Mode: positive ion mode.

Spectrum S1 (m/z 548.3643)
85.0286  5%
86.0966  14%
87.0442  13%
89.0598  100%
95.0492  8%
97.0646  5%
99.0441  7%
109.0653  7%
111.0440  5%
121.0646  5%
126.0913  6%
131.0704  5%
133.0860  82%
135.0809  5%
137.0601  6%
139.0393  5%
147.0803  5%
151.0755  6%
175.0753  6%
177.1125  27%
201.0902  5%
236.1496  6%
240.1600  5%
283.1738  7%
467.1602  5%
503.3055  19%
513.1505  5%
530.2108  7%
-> C24H54NO12+; most likely C24H50O12 as [M+NH4]+. No structure assigned. (p = 0.87). Observed at 4.3 min.
Peaks: 503.3055: C22H47O12+ (loss of C2H7N); 240.1600: C13H22NO3+; 236.1496: C10H22NO5+; 201.0902: C13H13O2+; 177.1125: C8H17O4+; 175.0753: C11H11O2+; 151.0755: C9H11O2+; 147.0803: C10H11O+; 139.0393: C7H7O3+; 137.0601: C8H9O2+; 135.0809: C9H11O+; 133.0860: C6H13O3+; 131.0704: C6H11O3+; 121.0646: C8H9O+; 111.0440: C6H7O2+; 109.0653: C7H9O+; 99.0441: C5H7O2+; 97.0646: C6H9O+; 95.0492: C6H7O+; 89.0598: C4H9O2+; 87.0442: C4H7O2+; 85.0286: C4H5O2+
Candidates for C24H50O12 [M+NH4]+, with the chance of each: CCOCCOCCOCCOCCOCCOCCOCCOCCOCCOCCOCCO (in silico), p=0.08; OCCOCCOCCOCCOCCCCOCCOCCOCCOCCOCCOCCO (in silico), p=0.03; not listed, p=0.89

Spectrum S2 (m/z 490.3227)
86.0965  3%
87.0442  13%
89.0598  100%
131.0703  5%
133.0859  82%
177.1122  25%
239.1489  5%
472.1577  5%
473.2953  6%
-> Tentative composition C21H48NO11+. The call may need more than this one scan. (p = 0.58). Observed at 4.5 min.
Peaks: 473.2953: C21H45O11+ (loss of NH3); 239.1489: C10H23O6+; 177.1122: C8H17O4+; 133.0859: C6H13O3+; 131.0703: C6H11O3+; 89.0598: C4H9O2+; 87.0442: C4H7O2+
Candidates for C21H44O11 [M+NH4]+, with the chance of each: COCCOCCOCCOCCOCCOCCOCCOCCOCCOCCO, p=0.28; not listed, p=0.72

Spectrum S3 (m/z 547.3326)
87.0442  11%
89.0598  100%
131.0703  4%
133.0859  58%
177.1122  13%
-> Likely dodecaethylene glycol, OCCOCCOCCOCCOCCOCCOCCOCCOCCOCCOCCOCCO (C24H50O13, [M+H]+). Class: Organooxygen compounds. (p = 0.84). Observed at 4.5 min.
Peaks: 177.1122: C8H17O4+; 133.0859: C6H13O3+; 89.0598: C4H9O2+; 87.0442: C4H7O2+
Candidates for C24H50O13 [M+H]+, with the chance of each: dodecaethylene glycol, OCCOCCOCCOCCOCCOCCOCCOCCOCCOCCOCCOCCO, p=0.84; not listed, p=0.16

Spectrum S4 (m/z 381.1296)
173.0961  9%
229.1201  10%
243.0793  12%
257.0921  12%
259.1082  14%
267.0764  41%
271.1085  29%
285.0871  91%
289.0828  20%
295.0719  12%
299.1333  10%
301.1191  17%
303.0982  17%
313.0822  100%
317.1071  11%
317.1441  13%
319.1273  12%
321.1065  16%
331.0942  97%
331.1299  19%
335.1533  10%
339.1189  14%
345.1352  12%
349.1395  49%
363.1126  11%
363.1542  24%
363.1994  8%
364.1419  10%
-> C17H21N2O8+; most likely C17H20N2O8 as [M+H]+. No structure assigned. (p = 0.86). Observed at 4.2 min.
Peaks: 339.1189: C15H19N2O7+ (loss of C2H2O); 313.0822: C16H13N2O5+ (loss of CH8O3); 303.0982: C15H15N2O5+ (loss of C2H6O3); 301.1191: C16H17N2O4+ (loss of CH4O4); 295.0719: C16H11N2O4+ (loss of CH10O4); 285.0871: C15H13N2O4+ (loss of C2H8O4); 271.1085: C15H15N2O3+; 267.0764: C15H11N2O3+; 259.1082: C14H15N2O3+; 257.0921: C14H13N2O3+; 173.0961: C12H13O+

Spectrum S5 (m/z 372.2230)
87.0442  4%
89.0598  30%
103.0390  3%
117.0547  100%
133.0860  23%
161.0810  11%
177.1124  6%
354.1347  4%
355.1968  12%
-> Likely COC(=O)COCCOCCOCCOCCOCCOCCO (C15H30O9, [M+NH4]+). Class: Carboxylic acids and derivatives. (p = 0.73). Observed at 4.1 min.
Peaks: 355.1968: C15H31O9+ (loss of NH3); 177.1124: C8H17O4+; 161.0810: C7H13O4+; 133.0860: C6H13O3+; 117.0547: C5H9O3+; 89.0598: C4H9O2+
Candidates for C15H30O9 [M+NH4]+, with the chance of each: COC(=O)COCCOCCOCCOCCOCCOCCO, p=0.73; O=C(O)CCOCCOCCOCCOCCOCCOCCO, p=0.05; not listed, p=0.22

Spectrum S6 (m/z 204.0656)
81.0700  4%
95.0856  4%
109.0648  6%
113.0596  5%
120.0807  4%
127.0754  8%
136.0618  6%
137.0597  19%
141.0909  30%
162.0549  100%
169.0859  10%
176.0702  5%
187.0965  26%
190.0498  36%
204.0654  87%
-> Tentative composition C11H10NO3+. The call may need more than this one scan. (p = 0.84). Observed at 4.4 min.
Peaks: 204.0654: C11H10NO3+ (precursor); 190.0498: C10H8NO3+ (loss of CH2); 176.0702: C10H10NO2+ (loss of CO); 162.0549: C9H8NO2+ (loss of C2H2O); 137.0597: C8H9O2+ (loss of C3HNO)
Candidates for C11H9NO3 [M+H]+, with the chance of each: methyl 4-oxo-1H-quinoline-2-carboxylate, COC(=O)c1cc(=O)c2ccccc2[nH]1, p=0.18; not listed, p=0.82

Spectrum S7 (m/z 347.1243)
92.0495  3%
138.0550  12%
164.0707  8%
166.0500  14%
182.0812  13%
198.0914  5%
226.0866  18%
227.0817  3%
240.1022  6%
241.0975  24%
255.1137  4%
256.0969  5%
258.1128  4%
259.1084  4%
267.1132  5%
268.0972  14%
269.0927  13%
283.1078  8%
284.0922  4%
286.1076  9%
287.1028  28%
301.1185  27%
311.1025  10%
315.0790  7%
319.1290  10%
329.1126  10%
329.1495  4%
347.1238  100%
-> C17H19N2O6+; most likely C17H18N2O6 as [M+H]+. No structure assigned. (p = 0.81). Observed at 4.1 min.
Peaks: 347.1238: C17H19N2O6+ (precursor); 329.1126: C17H17N2O5+ (loss of H2O); 319.1290: C16H19N2O5+ (loss of CO); 311.1025: C17H15N2O4+ (loss of 2 H2O); 301.1185: C16H17N2O4+ (loss of CH2O2); 287.1028: C15H15N2O4+ (loss of C2H4O2); 286.1076: C16H16NO4+ (loss of CH3NO2); 284.0922: C16H14NO4+ (loss of CH5NO2); 283.1078: C16H15N2O3+ (loss of CH2O2 + H2O); 269.0927: C15H13N2O3+ (loss of C2H6O3); 268.0972: C16H14NO3+ (loss of CH5NO3); 267.1132: C16H15N2O2+ (loss of CH4O4); 259.1084: C14H15N2O3+ (loss of C3H4O3); 258.1128: C15H16NO3+ (loss of C2H3NO3); 256.0969: C15H14NO3+ (loss of C2H5NO3); 255.1137: C15H15N2O2+ (loss of C2H4O4); 241.0975: C14H13N2O2+; 240.1022: C15H14NO2+; 227.0817: C13H11N2O2+; 226.0866: C14H12NO2+; 198.0914: C13H12NO+; 182.0812: C9H12NO3+; 166.0500: C8H8NO3+; 164.0707: C9H10NO2+; 138.0550: C7H8NO2+; 92.0495: C6H6N+

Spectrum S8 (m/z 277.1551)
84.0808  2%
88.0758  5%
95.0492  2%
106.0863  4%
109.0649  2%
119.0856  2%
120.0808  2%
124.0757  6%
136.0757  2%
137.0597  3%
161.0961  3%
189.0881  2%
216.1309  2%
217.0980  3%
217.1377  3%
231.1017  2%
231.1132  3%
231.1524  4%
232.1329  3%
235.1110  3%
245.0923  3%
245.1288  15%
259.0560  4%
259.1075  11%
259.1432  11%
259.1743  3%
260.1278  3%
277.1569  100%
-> Neutral losses: H2O to 259.1432, CH4O to 245.1288, CH3NO to 232.1329, C2H6O to 231.1132. Fragments with one fitting formula: 137.0597 C8H9O2+, 136.0757 C8H10NO+, 124.0757 C7H10NO+, 120.0808 C8H10N+, 119.0856 C9H11+, 109.0649 C7H9O+, 106.0863 C4H12NO2+, 95.0492 C6H7O+, 88.0758 C4H10NO+, 84.0808 C5H10N+. Formula: undetermined. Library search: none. Observed at 4.2 min.

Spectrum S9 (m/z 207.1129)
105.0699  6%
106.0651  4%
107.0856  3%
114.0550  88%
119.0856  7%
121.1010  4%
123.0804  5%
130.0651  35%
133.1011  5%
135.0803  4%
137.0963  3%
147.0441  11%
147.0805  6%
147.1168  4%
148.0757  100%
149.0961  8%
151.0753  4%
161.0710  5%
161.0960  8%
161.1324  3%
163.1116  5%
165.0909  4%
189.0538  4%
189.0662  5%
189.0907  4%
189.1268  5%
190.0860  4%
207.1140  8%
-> [M+H]+ of C11H14N2O2; best candidate, uncertain: N-Acetylkynuramine, CC(=O)NCCC(=O)c1ccccc1N. (p = 0.62). Observed at 4.4 min.
Peaks: 207.1140: C11H15N2O2+ (precursor); 161.0710: C9H9N2O+ (loss of C2H6O); 151.0753: C9H11O2+ (loss of C2H4N2); 149.0961: C10H13O+ (loss of CH2N2O); 148.0757: C9H10NO+ (loss of C2H5NO); 147.0805: C10H11O+ (loss of CH4N2O); 147.0441: C9H7O2+ (loss of C2H8N2); 135.0803: C9H11O+ (loss of C2H4N2O); 133.1011: C10H13+ (loss of CH2N2O2); 130.0651: C9H8N+ (loss of C2H7NO2); 123.0804: C8H11O+ (loss of C3H4N2O); 119.0856: C9H11+ (loss of C2H4N2O2); 114.0550: C5H8NO2+ (loss of C6H7N); 105.0699: C8H9+
Candidates for C11H14N2O2 [M+H]+, with the chance of each: N-Acetylkynuramine, CC(=O)NCCC(=O)c1ccccc1N, p=0.62; not listed, p=0.38

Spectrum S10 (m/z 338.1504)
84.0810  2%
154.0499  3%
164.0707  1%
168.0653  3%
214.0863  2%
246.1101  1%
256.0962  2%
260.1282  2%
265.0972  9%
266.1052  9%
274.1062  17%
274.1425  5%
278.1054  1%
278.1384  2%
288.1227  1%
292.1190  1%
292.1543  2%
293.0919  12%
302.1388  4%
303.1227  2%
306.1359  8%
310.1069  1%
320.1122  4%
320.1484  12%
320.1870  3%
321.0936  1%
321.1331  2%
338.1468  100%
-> Neutral losses: C2H7N to 293.0919. Fragments with one fitting formula: 168.0653 C8H10NO3+, 154.0499 C7H8NO3+, 84.0810 C5H10N+. Formula: undetermined. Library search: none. Observed at 4.2 min.

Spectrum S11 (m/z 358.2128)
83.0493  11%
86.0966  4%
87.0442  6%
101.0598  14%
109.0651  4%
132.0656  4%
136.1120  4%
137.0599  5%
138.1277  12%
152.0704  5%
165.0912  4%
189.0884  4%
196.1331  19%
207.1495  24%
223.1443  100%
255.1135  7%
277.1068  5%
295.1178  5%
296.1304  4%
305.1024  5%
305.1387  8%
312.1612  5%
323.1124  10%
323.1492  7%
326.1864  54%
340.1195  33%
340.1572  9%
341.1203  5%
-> Neutral losses: CH4O to 326.1864. Fragments with one fitting formula: 138.1277 C9H16N+, 137.0599 C8H9O2+, 101.0598 C5H9O2+, 87.0442 C4H7O2+, 83.0493 C5H7O+. Formula: undetermined. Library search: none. Observed at 4.5 min.

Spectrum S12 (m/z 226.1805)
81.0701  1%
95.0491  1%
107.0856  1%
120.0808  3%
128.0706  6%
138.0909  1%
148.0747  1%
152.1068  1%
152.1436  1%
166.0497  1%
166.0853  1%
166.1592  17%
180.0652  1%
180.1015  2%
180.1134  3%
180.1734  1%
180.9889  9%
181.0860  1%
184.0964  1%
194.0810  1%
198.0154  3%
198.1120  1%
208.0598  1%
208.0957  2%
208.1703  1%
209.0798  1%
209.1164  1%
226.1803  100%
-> Tentative composition C13H24NO2+. This scan alone may not settle the call. (p = 0.83). Observed at 4.0 min.
Peaks: 226.1803: C13H24NO2+ (precursor); 180.1134: C11H16O2+•; 166.1592: C11H20N+ (loss of C2H4O2); 152.1436: C10H18N+ (loss of C3H6O2); 152.1068: C9H14NO+ (loss of C4H10O); 138.0909: C8H12NO+ (loss of C5H12O); 128.0706: C6H10NO2+ (loss of C7H14); 120.0808: C8H10N+

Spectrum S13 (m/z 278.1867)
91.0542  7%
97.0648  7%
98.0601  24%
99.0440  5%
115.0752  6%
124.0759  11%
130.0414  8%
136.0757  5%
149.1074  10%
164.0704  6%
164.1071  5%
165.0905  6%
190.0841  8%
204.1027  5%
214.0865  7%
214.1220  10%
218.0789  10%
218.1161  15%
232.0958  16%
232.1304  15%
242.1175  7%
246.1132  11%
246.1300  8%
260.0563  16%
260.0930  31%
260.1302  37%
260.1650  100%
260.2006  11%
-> Fragments with one fitting formula: 164.1071 C10H14NO+, 149.1074 C9H13N2+, 136.0757 C8H10NO+, 124.0759 C7H10NO+, 115.0752 C6H11O2+, 99.0440 C5H7O2+, 98.0601 C5H8NO+, 97.0648 C6H9O+, 91.0542 C7H7+. Formula: undetermined. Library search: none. Observed at 4.2 min.

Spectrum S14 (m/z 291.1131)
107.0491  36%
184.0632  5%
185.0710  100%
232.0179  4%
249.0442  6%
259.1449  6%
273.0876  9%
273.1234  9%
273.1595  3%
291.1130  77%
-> Formula candidates: C18H15N2O2+, score 0.73. If right, neutral C18H14N2O2, [M+H]+. Under C18H15N2O2+: peaks explained: 185.0710 C11H9N2O+, 107.0491 C7H7O+. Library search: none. Observed at 4.4 min.

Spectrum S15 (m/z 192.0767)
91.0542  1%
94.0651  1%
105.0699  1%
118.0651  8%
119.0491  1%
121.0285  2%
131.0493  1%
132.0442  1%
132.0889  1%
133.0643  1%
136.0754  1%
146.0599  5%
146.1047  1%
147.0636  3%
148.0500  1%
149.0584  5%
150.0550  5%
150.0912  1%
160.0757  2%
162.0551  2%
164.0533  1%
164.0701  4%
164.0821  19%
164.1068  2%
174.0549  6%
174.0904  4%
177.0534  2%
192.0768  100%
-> C9H10N3O2+; most likely C9H9N3O2 as [M+H]+. No structure assigned. (p = 0.86). Observed at 4.3 min.
Peaks: 192.0768: C9H10N3O2+ (precursor); 177.0534: C8H7N3O2+•; 164.0821: C8H10N3O+ (loss of CO); 150.0550: C8H8NO2+ (loss of CH2N2); 149.0584: C7H7N3O+•; 148.0500: C7H6N3O+ (loss of C2H4O); 136.0754: C8H10NO+ (loss of CN2O); 132.0442: C8H6NO+ (loss of CH4N2O); 121.0285: C7H5O2+ (loss of C2H5N3); 119.0491: C8H7O+ (loss of CH3N3O); 118.0651: C8H8N+ (loss of CH2N2O2); 105.0699: C8H9+ (loss of CHN3O2); 91.0542: C7H7+

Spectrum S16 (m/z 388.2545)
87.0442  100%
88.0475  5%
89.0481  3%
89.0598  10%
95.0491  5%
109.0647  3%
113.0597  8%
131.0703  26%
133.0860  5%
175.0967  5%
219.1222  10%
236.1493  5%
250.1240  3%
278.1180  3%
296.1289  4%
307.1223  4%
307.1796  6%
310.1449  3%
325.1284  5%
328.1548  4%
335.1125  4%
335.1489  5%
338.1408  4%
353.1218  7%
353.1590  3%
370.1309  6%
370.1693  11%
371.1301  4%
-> C16H38NO9+; most likely C16H34O9 as [M+NH4]+. No structure assigned. Class: Organooxygen compounds. This scan alone may not settle the call. (p = 0.86). Observed at 4.3 min.
Peaks: 175.0967: C8H15O4+; 133.0860: C6H13O3+; 131.0703: C6H11O3+; 113.0597: C6H9O2+; 95.0491: C6H7O+; 89.0598: C4H9O2+; 87.0442: C4H7O2+
Candidates for C16H34O9 [M+NH4]+, with the chance of each: Octaethylene glycol, OCCOCCOCCOCCOCCOCCOCCOCCO, p=0.30; COC(COCCOCCOCCOCCOCCOCCO)OC, p=0.12; not listed, p=0.58

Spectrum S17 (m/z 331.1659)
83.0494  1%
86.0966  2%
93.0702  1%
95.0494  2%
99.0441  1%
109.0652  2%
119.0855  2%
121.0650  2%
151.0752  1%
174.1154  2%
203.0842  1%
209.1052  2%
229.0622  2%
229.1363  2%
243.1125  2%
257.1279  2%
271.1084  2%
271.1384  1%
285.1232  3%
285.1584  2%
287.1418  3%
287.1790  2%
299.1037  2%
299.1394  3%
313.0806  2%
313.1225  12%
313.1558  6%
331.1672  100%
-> Neutral losses: H2O to 313.1558, CH4O to 299.1394, C2H6O to 285.1232. Fragments with one fitting formula: 121.0650 C8H9O+, 119.0855 C9H11+, 109.0652 C7H9O+, 99.0441 C5H7O2+, 95.0494 C6H7O+, 93.0702 C7H9+, 86.0966 C5H12N+, 83.0494 C5H7O+. Formula: undetermined. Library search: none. Observed at 4.2 min.

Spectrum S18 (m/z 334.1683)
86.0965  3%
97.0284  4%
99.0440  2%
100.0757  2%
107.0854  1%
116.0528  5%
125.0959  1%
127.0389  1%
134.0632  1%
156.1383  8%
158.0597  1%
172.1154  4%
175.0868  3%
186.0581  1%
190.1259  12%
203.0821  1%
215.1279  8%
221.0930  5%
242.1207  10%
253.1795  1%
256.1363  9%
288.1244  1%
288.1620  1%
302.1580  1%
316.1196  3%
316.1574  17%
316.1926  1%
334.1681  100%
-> Tentative composition C15H28NO5S+. The call may need more than this one scan. (p = 0.72). Observed at 4.4 min.
Peaks: 334.1681: C15H28NO5S+ (precursor); 316.1574: C15H26NO4S+ (loss of H2O); 288.1620: C14H26NO3S+ (loss of CH2O2); 256.1363: C13H22NO2S+ (loss of C2H6O3); 253.1795: C15H25O3+ (loss of H3NO2S); 242.1207: C12H20NO2S+ (loss of C3H8O3); 215.1279: C11H19O4+; 190.1259: C9H20NOS+; 186.0581: C8H12NO2S+; 172.1154: C9H18NS+; 158.0597: C10H8NO+; 156.1383: C9H18NO+; 134.0632: C5H12NOS+; 127.0389: C6H7O3+; 125.0959: C8H13O+; 116.0528: C5H10NS+; 107.0854: C8H11+; 100.0757: C5H10NO+; 99.0440: C5H7O2+; 97.0284: C5H5O2+; 86.0965: C5H12N+
Candidates for C15H27NO5S [M+H]+, with the chance of each: CSCCC(NC(=O)CCCCCCCCC(=O)O)C(=O)O (in silico), p=0.10; not listed, p=0.90

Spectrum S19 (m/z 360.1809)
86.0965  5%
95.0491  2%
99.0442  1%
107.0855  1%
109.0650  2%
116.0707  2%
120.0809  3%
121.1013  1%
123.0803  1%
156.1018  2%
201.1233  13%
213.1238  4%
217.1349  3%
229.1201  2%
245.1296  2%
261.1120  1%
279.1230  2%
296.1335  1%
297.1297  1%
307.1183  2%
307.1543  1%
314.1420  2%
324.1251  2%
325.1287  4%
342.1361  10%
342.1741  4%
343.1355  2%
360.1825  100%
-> Fragments with one fitting formula: 156.1018 C8H14NO2+, 123.0803 C8H11O+, 120.0809 C8H10N+, 116.0707 C5H10NO2+, 109.0650 C7H9O+, 107.0855 C8H11+, 99.0442 C5H7O2+, 95.0491 C6H7O+, 86.0965 C5H12N+. Formula: undetermined. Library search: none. Observed at 4.4 min.

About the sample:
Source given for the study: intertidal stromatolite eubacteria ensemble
MS platform: Q Exactive
Sample: site: S10; material: pool water (dissolved organic matter); setting: stromatolite barrage pool; method: C18 reverse phase, positive ESI, Q Exactive
Study: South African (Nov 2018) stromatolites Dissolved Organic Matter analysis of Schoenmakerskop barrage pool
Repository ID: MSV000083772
